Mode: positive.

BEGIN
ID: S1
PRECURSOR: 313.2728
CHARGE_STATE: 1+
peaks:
93.0697, 10;
95.0855, 351 <C7H11+>;
97.1012, 107 <C7H13+>;
103.0753, 58 <C5H11O2+>;
109.1011, 204 <C8H13+>;
111.0803, 9;
111.1168, 27 <C8H15+>;
115.0753, 10;
117.0908, 23 <C6H13O2+>;
121.1014, 12;
123.1167, 96 <C9H15+>;
125.0954, 11;
131.1071, 8;
135.1163, 10;
137.1323, 39 <C10H17+>;
145.1222, 11;
151.1481, 11;
153.1270, 9;
159.1373, 11;
163.1481, 9;
165.1637, 11;
173.1538, 12;
187.1689, 13;
201.1852, 10;
221.2266, 10;
239.2369, 49 <C16H31O+ loss of C3H6O2>;
257.2471, 202 <C16H33O2+ loss of C3H4O>;
313.2734, 999 <precursor>
END
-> Likely the lipid MG 16:0 (C19H38O4, [M+H-H2O]+). Confidence 0.73. Retention time: 61.6 min.

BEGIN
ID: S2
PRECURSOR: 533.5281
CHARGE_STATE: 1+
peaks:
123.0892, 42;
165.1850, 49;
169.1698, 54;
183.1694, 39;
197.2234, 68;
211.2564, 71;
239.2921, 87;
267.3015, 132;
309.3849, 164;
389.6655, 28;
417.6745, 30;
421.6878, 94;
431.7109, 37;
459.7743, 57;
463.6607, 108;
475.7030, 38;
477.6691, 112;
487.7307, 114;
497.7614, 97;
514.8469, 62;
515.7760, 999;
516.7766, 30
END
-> Composition C36H69O2+; not identified further. This scan alone may not settle the call. Some main peaks are unassigned, so the spectrum may be mixed. Retention time: 61.8 min.

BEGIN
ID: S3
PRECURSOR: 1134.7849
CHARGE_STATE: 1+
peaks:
97.0285, 33;
252.2681, 202 <C17H34N+>;
264.2682, 999 <C18H34N+>;
282.2792, 81 <C18H36NO+>;
384.3829, 43 <C24H50NO2+>;
618.6166, 66;
630.6171, 209 <C42H80NO2+>;
632.6328, 114 <C42H82NO2+>;
648.6288, 67 <C42H82NO3+>
END
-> Tentatively iGb3Cer d18:1/24:1, CCCCCCCCC=CCCCCCCCCCCCCCC(=O)NC(COC1OC(CO)C(OC2OC(CO)C(O)C(OC3OC(CO)C(O)C(O)C3O)C2O)C(O)C1O)C(O)C=CCCCCCCCCCCCCC or a related isomer (C60H111NO18, [M+H]+). Likely class: Sphingolipids. Confidence 0.53. Retention time: 61.7 min.
Structure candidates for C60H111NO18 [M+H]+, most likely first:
- CCCCCCCCC=CCCCCCCCCCCCCCC(=O)NC(COC1OC(CO)C(OC2OC(CO)C(OC3OC(CO)C(O)C(O)C3O)C(O)C2O)C(O)C1O)C(O)C=CCCCCCCCCCCCCC, p=0.30
- iGb3Cer d18:1/24:1, CCCCCCCCC=CCCCCCCCCCCCCCC(=O)NC(COC1OC(CO)C(OC2OC(CO)C(O)C(OC3OC(CO)C(O)C(O)C3O)C2O)C(O)C1O)C(O)C=CCCCCCCCCCCCCC, p=0.22
- something else, p=0.48

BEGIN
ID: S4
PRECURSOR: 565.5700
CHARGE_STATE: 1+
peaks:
265.2525, 28;
267.2681, 43 <C18H35O+>;
281.2951, 243 <C18H37N2+>;
282.2791, 988 <C18H36NO+>;
299.3055, 380 <C18H39N2O+>;
309.3262, 241 <C20H41N2+>;
310.3104, 999 <C20H40NO+>;
327.3369, 358 <C20H43N2O+>;
565.5681, 53 <precursor>
END
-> Likely N-[2-(hexadecanoylamino)ethyl]octadecanamide, CCCCCCCCCCCCCCCCCC(=O)NCCNC(=O)CCCCCCCCCCCCCCC or a close isomer (C36H72N2O2, [M+H]+). Confidence 0.73. Retention time: 60.9 min.
Structure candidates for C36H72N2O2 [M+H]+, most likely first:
- N-[2-(hexadecanoylamino)ethyl]octadecanamide, CCCCCCCCCCCCCCCCCC(=O)NCCNC(=O)CCCCCCCCCCCCCCC, p=0.73
- something else, p=0.27

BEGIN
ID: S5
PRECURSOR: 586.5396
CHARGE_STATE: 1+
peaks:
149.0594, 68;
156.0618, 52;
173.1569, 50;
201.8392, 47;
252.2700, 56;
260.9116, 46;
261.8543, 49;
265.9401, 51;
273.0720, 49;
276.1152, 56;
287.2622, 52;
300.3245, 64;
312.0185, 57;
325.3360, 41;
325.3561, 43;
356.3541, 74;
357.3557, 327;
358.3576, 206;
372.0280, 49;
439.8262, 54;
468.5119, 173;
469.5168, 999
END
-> Ion formula probably C35H72NO5+. Retention time: 61.6 min.

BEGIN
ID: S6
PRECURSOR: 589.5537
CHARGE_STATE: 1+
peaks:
91.0543, 85 <C7H7+>;
93.0699, 455 <C7H9+>;
95.0856, 999 <C7H11+>;
97.0647, 339 <C6H9O+>;
97.1011, 491 <C7H13+>;
107.0856, 369 <C8H11+>;
109.1012, 637 <C8H13+>;
111.0799, 88 <C7H11O+>;
111.1169, 147 <C8H15+>;
119.0863, 47 <C9H11+>;
121.1011, 557 <C9H13+>;
123.1167, 291 <C9H15+>;
135.1168, 457 <C10H15+>;
137.1317, 108 <C10H17+>;
139.1112, 47 <C9H15O+>;
149.1323, 158 <C11H17+>;
151.1472, 62 <C11H19+>;
163.1482, 94 <C12H19+>;
236.2365, 88;
237.2388, 69;
250.2521, 347;
251.2557, 247;
252.2691, 88;
264.2691, 122;
268.2631, 55;
279.2684, 326 <C19H35O+>;
307.2997, 325 <C21H39O+>;
533.4469, 385
END
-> C39H73O3+; most likely C39H72O3 as [M+H]+. No structure assigned. Confidence 0.87. Retention time: 61.1 min.

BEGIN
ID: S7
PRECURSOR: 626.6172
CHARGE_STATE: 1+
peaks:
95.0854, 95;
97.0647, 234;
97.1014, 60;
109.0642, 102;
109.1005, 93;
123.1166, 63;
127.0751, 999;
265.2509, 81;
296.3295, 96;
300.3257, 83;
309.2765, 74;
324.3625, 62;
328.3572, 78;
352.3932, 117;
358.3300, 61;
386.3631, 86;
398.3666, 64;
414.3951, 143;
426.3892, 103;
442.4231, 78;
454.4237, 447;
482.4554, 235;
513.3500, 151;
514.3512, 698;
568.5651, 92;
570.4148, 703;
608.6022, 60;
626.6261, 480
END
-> Small ions: 123.1166 C9H15+, 109.1005 C8H13+, 97.1014 C7H13+, 95.0854 C7H11+. No formula scored well. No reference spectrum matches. Retention time: 60.5 min.

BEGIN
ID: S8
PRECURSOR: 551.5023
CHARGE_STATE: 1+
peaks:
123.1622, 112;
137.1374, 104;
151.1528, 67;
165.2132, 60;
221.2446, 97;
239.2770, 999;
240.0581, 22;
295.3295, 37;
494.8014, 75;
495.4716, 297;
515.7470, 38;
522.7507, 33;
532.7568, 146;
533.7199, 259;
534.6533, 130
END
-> Composition C35H67O4+; not identified further. This scan alone may not settle the call. Retention time: 61.6 min.

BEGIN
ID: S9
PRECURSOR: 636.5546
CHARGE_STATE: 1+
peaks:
97.0647, 139 <C6H9O+>;
121.1015, 103 <C9H13+>;
239.9665, 83;
258.2569, 94;
266.2845, 128 <C18H36N+>;
267.2682, 630 <C18H35O+>;
281.2475, 479 <C18H33O2+>;
284.2962, 146 <C18H38NO+>;
295.2466, 99;
296.3326, 177 <C20H42N+>;
311.2944, 991 <C20H39O2+>;
313.2728, 493 <C19H37O3+>;
323.3306, 516 <C22H43O+>;
324.3608, 175 <C22H46N+>;
337.3112, 186 <C22H41O2+>;
352.3928, 371 <C24H50N+>;
360.1233, 83;
618.6177, 999
END
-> Ion formula probably C39H74NO5+. Confidence 0.58. Retention time: 61.6 min.

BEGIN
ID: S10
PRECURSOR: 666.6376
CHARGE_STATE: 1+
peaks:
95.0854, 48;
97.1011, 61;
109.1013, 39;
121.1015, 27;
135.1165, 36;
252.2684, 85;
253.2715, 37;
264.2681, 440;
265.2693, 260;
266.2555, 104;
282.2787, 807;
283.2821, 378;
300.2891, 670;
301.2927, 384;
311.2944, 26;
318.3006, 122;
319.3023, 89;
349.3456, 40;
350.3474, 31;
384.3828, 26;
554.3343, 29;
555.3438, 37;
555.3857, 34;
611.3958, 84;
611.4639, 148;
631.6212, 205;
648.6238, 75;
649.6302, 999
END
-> Composition C42H84NO4+; not identified further. Retention time: 60.7 min.

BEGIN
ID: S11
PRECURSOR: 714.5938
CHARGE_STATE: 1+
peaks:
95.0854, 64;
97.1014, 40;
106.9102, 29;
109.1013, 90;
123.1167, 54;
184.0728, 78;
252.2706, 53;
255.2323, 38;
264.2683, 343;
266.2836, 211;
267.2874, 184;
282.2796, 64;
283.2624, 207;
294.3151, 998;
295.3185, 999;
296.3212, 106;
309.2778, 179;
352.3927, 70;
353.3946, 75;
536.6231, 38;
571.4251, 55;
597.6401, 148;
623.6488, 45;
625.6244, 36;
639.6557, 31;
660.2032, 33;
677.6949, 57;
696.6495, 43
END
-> Small ions: 123.1167 C9H15+, 109.1013 C8H13+, 95.0854 C7H11+. No formula scored well. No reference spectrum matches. Retention time: 61.7 min.

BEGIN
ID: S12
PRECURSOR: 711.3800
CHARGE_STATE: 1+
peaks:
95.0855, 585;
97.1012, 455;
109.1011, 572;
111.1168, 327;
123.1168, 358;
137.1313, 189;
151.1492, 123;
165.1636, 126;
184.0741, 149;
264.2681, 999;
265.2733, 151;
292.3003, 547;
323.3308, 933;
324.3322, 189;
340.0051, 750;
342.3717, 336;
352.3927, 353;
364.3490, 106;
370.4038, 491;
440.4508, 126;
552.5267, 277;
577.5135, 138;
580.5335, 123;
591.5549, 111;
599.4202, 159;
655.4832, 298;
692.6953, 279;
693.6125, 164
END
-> Small ions: 165.1636 C12H21+, 123.1168 C9H15+, 111.1168 C8H15+, 109.1011 C8H13+, 97.1012 C7H13+, 95.0855 C7H11+. No formula scored well. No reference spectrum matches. Retention time: 61.6 min.

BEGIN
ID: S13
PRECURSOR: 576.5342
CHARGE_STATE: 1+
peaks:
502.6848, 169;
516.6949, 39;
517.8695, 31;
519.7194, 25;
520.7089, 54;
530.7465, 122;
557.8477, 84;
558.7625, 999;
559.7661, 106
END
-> Composition C37H70NO3+; not identified further. This scan alone may not settle the call. Retention time: 61.2 min.

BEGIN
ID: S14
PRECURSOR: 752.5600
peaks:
93.0695, 36;
95.0855, 36;
107.0853, 22;
109.1010, 27;
121.1013, 27;
129.0553, 22;
135.1165, 31;
149.1315, 21;
184.0719, 21;
250.2520, 76 <C17H32N+>;
252.2678, 116 <C17H34N+>;
264.2682, 999 <C18H34N+>;
266.2835, 27;
278.2829, 34;
282.2792, 81 <C18H36NO+>;
292.3007, 45 <C20H38N+>;
326.3398, 30;
361.2742, 62 <C23H37O3+>;
363.2888, 167 <C23H39O3+>;
390.2782, 25;
574.5892, 43 <C39H76NO+>;
590.5830, 23
END
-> Ion formula probably C43H79NO7P+. Confidence 0.51. Retention time: 60.8 min.

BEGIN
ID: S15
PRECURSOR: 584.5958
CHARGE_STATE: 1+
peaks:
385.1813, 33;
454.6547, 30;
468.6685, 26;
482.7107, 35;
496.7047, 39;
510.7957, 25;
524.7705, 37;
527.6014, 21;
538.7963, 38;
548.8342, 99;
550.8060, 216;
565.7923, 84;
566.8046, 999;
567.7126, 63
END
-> Ion formula probably C37H78NO3+. This scan alone may not settle the call. Some main peaks are unassigned, so the spectrum may be mixed. Retention time: 60.6 min.

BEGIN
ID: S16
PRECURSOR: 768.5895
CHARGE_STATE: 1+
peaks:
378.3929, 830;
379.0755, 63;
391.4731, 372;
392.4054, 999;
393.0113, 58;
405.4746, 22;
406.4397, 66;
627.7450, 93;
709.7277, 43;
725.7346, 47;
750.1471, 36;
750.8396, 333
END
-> Composition C44H83NO7P+; not identified further. This scan alone may not settle the call. Some main peaks are unassigned, so the spectrum may be mixed. Retention time: 61.5 min.

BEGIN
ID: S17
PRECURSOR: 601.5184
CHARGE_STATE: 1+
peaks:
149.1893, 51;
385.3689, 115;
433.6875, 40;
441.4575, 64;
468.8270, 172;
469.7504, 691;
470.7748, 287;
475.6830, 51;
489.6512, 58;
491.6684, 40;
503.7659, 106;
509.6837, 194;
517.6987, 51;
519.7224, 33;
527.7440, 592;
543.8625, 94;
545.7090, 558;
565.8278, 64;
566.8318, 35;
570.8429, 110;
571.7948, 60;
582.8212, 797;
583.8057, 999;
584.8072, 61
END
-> Ion formula probably C39H69O4+. This scan alone may not settle the call. Some main peaks are unassigned, so the spectrum may be mixed. Retention time: 60.6 min.

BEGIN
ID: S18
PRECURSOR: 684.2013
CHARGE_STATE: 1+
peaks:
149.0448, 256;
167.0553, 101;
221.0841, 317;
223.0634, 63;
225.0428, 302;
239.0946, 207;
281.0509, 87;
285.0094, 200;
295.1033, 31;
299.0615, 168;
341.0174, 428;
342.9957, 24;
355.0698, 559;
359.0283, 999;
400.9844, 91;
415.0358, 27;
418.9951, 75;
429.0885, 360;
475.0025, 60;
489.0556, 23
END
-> Reads as siloxane background ion. Confidence 0.95. Retention time: 61.6 min.

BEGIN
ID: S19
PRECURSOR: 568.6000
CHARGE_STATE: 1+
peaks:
97.1012, 41 <C7H13+>;
111.1168, 24;
266.2843, 15;
267.2680, 227 <C18H35O+>;
268.2715, 223;
269.2742, 25;
272.2945, 15;
282.3151, 15;
284.2948, 45 <C18H38NO+>;
296.3305, 55 <C20H42N+>;
300.3257, 648 <C19H42NO+>;
302.3048, 17;
312.3257, 35 <C20H42NO+>;
550.6023, 24;
568.6019, 999 <precursor>
END
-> Ion formula probably C37H78NO2+. This scan alone may not settle the call. Confidence 0.68. Retention time: 61.2 min.

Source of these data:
Organism: Homo sapiens
Acquired on: LTQ Orbitrap Velos
Study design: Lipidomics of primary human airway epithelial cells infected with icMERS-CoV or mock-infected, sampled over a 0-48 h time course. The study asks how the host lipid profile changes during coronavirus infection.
Run details: treatment: icMERS-CoV infection; material: primary human airway epithelial cells; method: lipidomics LC-MS/MS positive mode, HSS T3 column, LTQ Orbitrap Velos; time: 0 h
Project: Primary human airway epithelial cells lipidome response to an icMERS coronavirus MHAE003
